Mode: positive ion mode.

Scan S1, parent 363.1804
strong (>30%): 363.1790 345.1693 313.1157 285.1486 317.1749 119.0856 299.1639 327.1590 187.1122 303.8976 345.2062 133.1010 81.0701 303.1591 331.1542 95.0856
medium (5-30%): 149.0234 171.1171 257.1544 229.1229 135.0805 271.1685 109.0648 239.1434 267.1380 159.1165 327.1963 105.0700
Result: C20H27O6+; most likely C20H26O6 as [M+H]+. No structure assigned. (p = 0.71). Retention 8.1 min.
Assigned peaks: 81.0701: C6H9+; 95.0856: C7H11+; 105.0700: C8H9+; 109.0648: C7H9O+; 119.0856: C9H11+; 133.1010: C10H13+; 135.0805: C9H11O+; 149.0234: C8H5O3+; 159.1165: C12H15+; 171.1171: C13H15+ (loss of C7H12O6); 187.1122: C13H15O+ (loss of C7H12O5); 229.1229: C15H17O2+ (loss of C5H10O4); 239.1434: C17H19O+ (loss of C3H8O5); 257.1544: C17H21O2+ (loss of C3H6O4); 267.1380: C18H19O2+ (loss of C2H8O4); 285.1486: C18H21O3+ (loss of C2H6O3); 299.1639: C19H23O3+ (loss of CH2O2 + H2O); 303.1591: C18H23O4+ (loss of C2H4O2); 317.1749: C19H25O4+ (loss of CH2O2); 327.1590: C20H23O4+ (loss of 2 H2O); 331.1542: C19H23O5+ (loss of CH4O); 345.1693: C20H25O5+ (loss of H2O); 363.1790: C20H27O6+ (precursor)

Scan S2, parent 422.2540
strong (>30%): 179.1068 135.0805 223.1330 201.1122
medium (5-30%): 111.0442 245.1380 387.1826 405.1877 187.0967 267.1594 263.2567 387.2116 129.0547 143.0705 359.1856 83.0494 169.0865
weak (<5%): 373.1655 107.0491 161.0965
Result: Tentatively CC(C)(c1ccc(OCCOCCO)cc1)c1ccc(OCCOCCO)cc1 or a related isomer (C23H32O6, [M+NH4]+). (p = 0.51). Retention 8.1 min.
Assigned peaks: 83.0494: C5H7O+; 107.0491: C7H7O+; 111.0442: C6H7O2+; 129.0547: C6H9O3+; 135.0805: C9H11O+; 143.0705: C7H11O3+; 161.0965: C11H13O+; 169.0865: C9H13O3+; 179.1068: C11H15O2+; 187.0967: C9H15O4+; 201.1122: C10H17O4+; 223.1330: C13H19O3+ (loss of C10H17NO3); 245.1380: C12H21O5+ (loss of C11H15NO); 267.1594: C15H23O4+ (loss of C8H13NO2); 359.1856: C21H27O5+ (loss of C2H9NO)
Possible structures for C23H32O6 [M+NH4]+ (probability): CC(C)(c1ccc(OCCOCCO)cc1)c1ccc(OCCOCCO)cc1, p=27%; other, p=73%

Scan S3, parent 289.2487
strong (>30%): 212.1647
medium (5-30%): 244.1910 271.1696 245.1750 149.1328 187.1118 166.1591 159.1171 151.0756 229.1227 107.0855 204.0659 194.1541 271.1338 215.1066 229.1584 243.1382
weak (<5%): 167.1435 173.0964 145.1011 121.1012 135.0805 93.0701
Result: Ion formula probably C15H33N2O3+. (p = 0.64). Retention 8.2 min.
Assigned peaks: 93.0701: C7H9+ (loss of C8H24N2O3); 107.0855: C8H11+ (loss of C7H22N2O3); 121.1012: C9H13+ (loss of C6H20N2O3); 135.0805: C9H11O+ (loss of C6H22N2O2); 145.1011: C11H13+ (loss of C4H20N2O3); 149.1328: C11H17+ (loss of C4H16N2O3); 151.0756: C9H11O2+ (loss of C6H22N2O); 194.1541: C12H20NO+ (loss of C3H13NO2); 212.1647: C12H22NO2+ (loss of C3H11NO); 244.1910: C13H26NO3+ (loss of C2H7N)

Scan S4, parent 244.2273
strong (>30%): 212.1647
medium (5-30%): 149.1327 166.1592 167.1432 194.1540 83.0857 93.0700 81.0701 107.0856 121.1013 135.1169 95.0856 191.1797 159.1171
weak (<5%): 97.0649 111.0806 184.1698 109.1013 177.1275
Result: Composition C14H30NO2+; not identified further. Much of the strong signal is not assigned to this ion. Retention 8.2 min.

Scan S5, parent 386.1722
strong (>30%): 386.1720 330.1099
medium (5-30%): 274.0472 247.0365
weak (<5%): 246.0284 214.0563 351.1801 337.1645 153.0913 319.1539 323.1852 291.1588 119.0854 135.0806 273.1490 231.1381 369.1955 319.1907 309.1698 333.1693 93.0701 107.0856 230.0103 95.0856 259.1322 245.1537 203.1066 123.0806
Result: Losses from the precursor: C4H8 to 330.1099. Low-mass fragments fit 153.0913 C9H13O2+, 135.0806 C9H11O+, 123.0806 C8H11O+, 119.0854 C9H11+, 107.0856 C8H11+, 95.0856 C7H11+, 93.0701 C7H9+. Retention 8.2 min.

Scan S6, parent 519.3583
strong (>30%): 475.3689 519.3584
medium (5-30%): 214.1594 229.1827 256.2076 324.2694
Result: Ion formula probably C33H47N2O3+. (p = 0.86). Retention 8.2 min.
Assigned peaks: 214.1594: C15H20N+; 229.1827: C16H23N+•; 324.2694: C23H34N+ (loss of C10H13NO3); 475.3689: C32H47N2O+ (loss of CO2); 519.3584: C33H47N2O3+ (precursor)

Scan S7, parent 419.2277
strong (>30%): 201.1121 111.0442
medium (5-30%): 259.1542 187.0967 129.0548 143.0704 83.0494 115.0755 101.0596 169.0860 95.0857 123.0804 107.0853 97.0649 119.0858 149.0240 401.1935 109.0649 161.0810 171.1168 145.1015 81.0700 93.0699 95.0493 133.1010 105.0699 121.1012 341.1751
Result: [M+H]+ of C20H34O9; probably (AA-BD)2 linear, O=C(O)CCCCC(=O)OCCCCOC(=O)CCCCC(=O)OCCCCO or a near isomer. (p = 0.81). Retention 8.2 min.
Assigned peaks: 81.0700: C6H9+; 83.0494: C5H7O+; 93.0699: C7H9+; 95.0493: C6H7O+; 95.0857: C7H11+; 97.0649: C6H9O+; 101.0596: C5H9O2+; 105.0699: C8H9+; 107.0853: C8H11+; 109.0649: C7H9O+; 111.0442: C6H7O2+; 115.0755: C6H11O2+; 119.0858: C9H11+; 121.1012: C9H13+; 123.0804: C8H11O+; 129.0548: C6H9O3+; 133.1010: C10H13+; 143.0704: C7H11O3+; 145.1015: C11H13+; 149.0240: C8H5O3+; 161.0810: C7H13O4+; 169.0860: C9H13O3+; 171.1168: C13H15+; 187.0967: C9H15O4+; 201.1121: C10H17O4+; 259.1542: C13H23O5+ (loss of C7H12O4)

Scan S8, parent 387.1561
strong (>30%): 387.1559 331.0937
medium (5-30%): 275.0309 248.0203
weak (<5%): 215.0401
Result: Ion formula probably C21H27N2OS2+. (p = 0.54). Retention 8.3 min.
Assigned peaks: 215.0401: C12H9NOS+•; 248.0203: C12H10NOS2+ (loss of C9H17N); 275.0309: C13H11N2OS2+ (loss of C8H16); 331.0937: C17H19N2OS2+ (loss of C4H8); 387.1559: C21H27N2OS2+ (precursor)

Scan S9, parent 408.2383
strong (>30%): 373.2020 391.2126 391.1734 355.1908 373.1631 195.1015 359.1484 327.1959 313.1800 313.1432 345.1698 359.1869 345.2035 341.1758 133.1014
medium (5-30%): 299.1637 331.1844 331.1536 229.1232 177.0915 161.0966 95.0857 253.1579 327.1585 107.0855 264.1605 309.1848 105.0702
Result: Losses from the precursor: NH3 to 391.2126, H2O + NH3 to 373.2020. Low-mass fragments fit 133.1014 C10H13+, 107.0855 C8H11+, 105.0702 C8H9+, 95.0857 C7H11+. Retention 8.3 min.

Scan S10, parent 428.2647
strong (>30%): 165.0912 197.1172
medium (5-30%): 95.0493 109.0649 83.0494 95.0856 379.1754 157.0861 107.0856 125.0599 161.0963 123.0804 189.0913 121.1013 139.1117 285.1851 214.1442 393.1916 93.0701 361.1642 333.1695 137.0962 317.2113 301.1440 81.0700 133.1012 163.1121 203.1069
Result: C22H38NO7+; most likely C22H37NO7 as [M+H]+. No structure assigned. (p = 0.85). Retention 8.3 min.
Assigned peaks: 81.0700: C6H9+; 83.0494: C5H7O+; 93.0701: C7H9+; 95.0493: C6H7O+; 95.0856: C7H11+; 107.0856: C8H11+; 109.0649: C7H9O+; 121.1013: C9H13+; 123.0804: C8H11O+; 125.0599: C7H9O2+; 133.1012: C10H13+; 137.0962: C9H13O+; 139.1117: C9H15O+; 157.0861: C8H13O3+; 161.0963: C11H13O+; 163.1121: C11H15O+; 165.0912: C10H13O2+; 189.0913: C12H13O2+; 197.1172: C11H17O3+; 203.1069: C13H15O2+; 214.1442: C11H20NO3+; 285.1851: C19H25O2+ (loss of C3H13NO5); 317.2113: C20H29O3+ (loss of C2H9NO4); 333.1695: C19H25O5+ (loss of C3H13NO2)

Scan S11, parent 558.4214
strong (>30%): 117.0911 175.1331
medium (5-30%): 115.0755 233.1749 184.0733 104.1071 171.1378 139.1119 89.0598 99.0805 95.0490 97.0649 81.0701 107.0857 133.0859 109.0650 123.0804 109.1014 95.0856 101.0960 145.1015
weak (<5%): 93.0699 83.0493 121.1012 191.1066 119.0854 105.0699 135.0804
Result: [M+NH4]+ of C27H56O10; probably PPG (9), CC(O)COC(C)COC(C)COC(C)COC(C)COC(C)COC(C)COC(C)COC(C)CO or a near isomer. Class: Organooxygen compounds. (p = 0.76). Retention 8.4 min.
Assigned peaks: 81.0701: C6H9+; 83.0493: C5H7O+; 89.0598: C4H9O2+; 93.0699: C7H9+; 95.0490: C6H7O+; 95.0856: C7H11+; 97.0649: C6H9O+; 99.0805: C6H11O+; 101.0960: C6H13O+; 105.0699: C8H9+; 107.0857: C8H11+; 109.0650: C7H9O+; 109.1014: C8H13+; 115.0755: C6H11O2+; 117.0911: C6H13O2+; 119.0854: C9H11+; 121.1012: C9H13+; 123.0804: C8H11O+; 133.0859: C6H13O3+; 135.0804: C9H11O+; 139.1119: C9H15O+; 145.1015: C11H13+; 171.1378: C10H19O2+; 175.1331: C9H19O3+; 184.0733: C9H12O4+•; 191.1066: C12H15O2+; 233.1749: C12H25O4+
Possible structures for C27H56O10 [M+NH4]+ (probability): PPG (9), CC(O)COC(C)COC(C)COC(C)COC(C)COC(C)COC(C)COC(C)COC(C)CO, p=34%; other, p=66%

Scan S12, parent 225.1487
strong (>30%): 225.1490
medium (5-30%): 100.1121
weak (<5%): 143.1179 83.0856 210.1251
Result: Composition C13H21O3+; not identified further. This scan alone may not settle the call. Retention 8.4 min.

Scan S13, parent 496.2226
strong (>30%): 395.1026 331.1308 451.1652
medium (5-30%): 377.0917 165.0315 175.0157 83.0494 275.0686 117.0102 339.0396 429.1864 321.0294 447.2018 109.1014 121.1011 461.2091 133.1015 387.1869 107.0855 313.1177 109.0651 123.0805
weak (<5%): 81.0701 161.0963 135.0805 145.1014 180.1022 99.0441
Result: Ion formula probably C21H40NO8P2+. (p = 0.51). Retention 8.4 min.
Assigned peaks: 81.0701: C6H9+; 83.0494: C5H7O+; 99.0441: C5H7O2+; 107.0855: C8H11+; 109.0651: C7H9O+; 109.1014: C8H13+; 121.1011: C9H13+; 123.0805: C8H11O+; 133.1015: C10H13+; 135.0805: C9H11O+; 145.1014: C11H13+; 161.0963: C11H13O+; 165.0315: C5H10O4P+; 175.0157: C6H8O4P+; 180.1022: C10H14NO2+; 339.0396: C11H17O8P2+ (loss of C10H23N); 395.1026: C15H25O8P2+ (loss of C6H15N); 451.1652: C19H33O8P2+ (loss of C2H7N)

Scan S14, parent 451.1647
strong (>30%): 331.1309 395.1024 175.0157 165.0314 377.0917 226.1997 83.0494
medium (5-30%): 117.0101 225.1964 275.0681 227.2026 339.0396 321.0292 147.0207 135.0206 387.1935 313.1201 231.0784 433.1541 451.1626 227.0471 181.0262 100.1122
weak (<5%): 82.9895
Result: Ion formula probably C19H33O8P2+. (p = 0.61). Retention 8.4 min.
Assigned peaks: 82.9895: H4O3P+; 83.0494: C5H7O+; 135.0206: C4H8O3P+; 147.0207: C5H8O3P+; 165.0314: C5H10O4P+; 175.0157: C6H8O4P+; 181.0262: C5H10O5P+; 227.0471: C10H12O4P+; 231.0784: C10H16O4P+; 313.1201: C15H22O5P+ (loss of C4H11O3P); 321.0292: C11H15O7P2+ (loss of C8H18O); 339.0396: C11H17O8P2+ (loss of C8H16); 377.0917: C15H23O7P2+ (loss of C4H10O); 395.1024: C15H25O8P2+ (loss of C4H8); 433.1541: C19H31O7P2+ (loss of H2O); 451.1626: C19H33O8P2+ (precursor)

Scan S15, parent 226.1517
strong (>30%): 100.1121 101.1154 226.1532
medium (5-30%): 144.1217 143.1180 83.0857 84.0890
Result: Composition C13H21O3+; not identified further. The selected precursor is its M+1 isotope peak. Retention 8.4 min.

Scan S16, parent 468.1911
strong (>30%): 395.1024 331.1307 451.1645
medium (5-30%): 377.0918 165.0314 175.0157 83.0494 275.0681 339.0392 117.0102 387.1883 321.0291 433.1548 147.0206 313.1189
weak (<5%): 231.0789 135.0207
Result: Losses from the precursor: NH3 to 451.1645. Low-mass fragments fit 83.0494 C5H7O+. Retention 8.4 min.

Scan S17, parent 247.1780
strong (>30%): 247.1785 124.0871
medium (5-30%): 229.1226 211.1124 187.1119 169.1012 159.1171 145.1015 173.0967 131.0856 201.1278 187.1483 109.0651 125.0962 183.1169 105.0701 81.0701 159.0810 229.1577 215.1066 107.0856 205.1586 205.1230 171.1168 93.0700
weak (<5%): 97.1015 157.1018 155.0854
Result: Composition C13H24N2NaO+; not identified further. This ion alone may not settle the call. Retention 8.5 min.

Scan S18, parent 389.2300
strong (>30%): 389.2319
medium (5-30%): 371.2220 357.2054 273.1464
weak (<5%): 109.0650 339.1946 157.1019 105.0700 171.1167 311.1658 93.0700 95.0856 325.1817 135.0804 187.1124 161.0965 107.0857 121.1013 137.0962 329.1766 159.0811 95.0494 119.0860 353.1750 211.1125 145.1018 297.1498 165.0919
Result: Ion formula probably C21H34NaO5+. (p = 0.54). Retention 8.5 min.
Assigned peaks: 93.0700: C7H9+; 95.0494: C6H7O+; 95.0856: C7H11+; 105.0700: C8H9+; 107.0857: C8H11+; 109.0650: C7H9O+; 119.0860: C9H11+; 121.1013: C9H13+; 135.0804: C9H11O+; 137.0962: C9H13O+; 145.1018: C11H13+; 157.1019: C12H13+; 159.0811: C11H11O+; 161.0965: C11H13O+; 165.0919: C10H13O2+; 171.1167: C13H15+; 187.1124: C13H15O+; 211.1125: C15H15O+ (loss of C6H19NaO4); 273.1464: C15H22NaO3+ (loss of C6H12O2); 389.2319: C21H34NaO5+ (precursor)
Possible structures for C21H34O5 [M+Na]+ (probability): Prostaglandin E2 methyl ester, CCCCCC(O)C=CC1C(O)CC(=O)C1CC=CCCCC(=O)OC, p=21%; Prostaglandin D2 methyl ester, CCCCCC(O)C=CC1C(=O)CC(O)C1CC=CCCCC(=O)OC, p=5%; CCCCCC(O)C=CC1C(O)CC2OC(=CCCCC(=O)OC)CC21, p=3%; other, p=71%

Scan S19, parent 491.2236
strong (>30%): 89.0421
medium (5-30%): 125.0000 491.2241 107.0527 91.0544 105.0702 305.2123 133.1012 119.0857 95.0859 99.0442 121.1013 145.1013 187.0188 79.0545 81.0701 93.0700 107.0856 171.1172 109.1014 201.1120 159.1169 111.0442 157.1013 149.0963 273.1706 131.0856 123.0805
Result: Low-mass fragments fit 171.1172 C13H15+, 159.1169 C12H15+, 157.1013 C12H13+, 149.0963 C10H13O+, 145.1013 C11H13+, 133.1012 C10H13+, 131.0856 C10H11+, 123.0805 C8H11O+, 121.1013 C9H13+, 119.0857 C9H11+, 111.0442 C6H7O2+, 109.1014 C8H13+, 107.0856 C8H11+, 105.0702 C8H9+, 99.0442 C5H7O2+, 95.0859 C7H11+, 93.0700 C7H9+, 91.0544 C7H7+, 81.0701 C6H9+, 79.0545 C6H7+. Possible markers: 91.0544 (benzyl or tropylium). Retention 8.6 min.

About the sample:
Source given for the study: Ocean Environmental Samples
Instrument: Q Exactive
Study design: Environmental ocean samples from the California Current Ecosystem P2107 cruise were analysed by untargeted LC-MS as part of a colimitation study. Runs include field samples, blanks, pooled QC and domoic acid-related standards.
Method: Q Exactive
Project: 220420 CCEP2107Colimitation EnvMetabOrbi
Tags: Ocean
Repository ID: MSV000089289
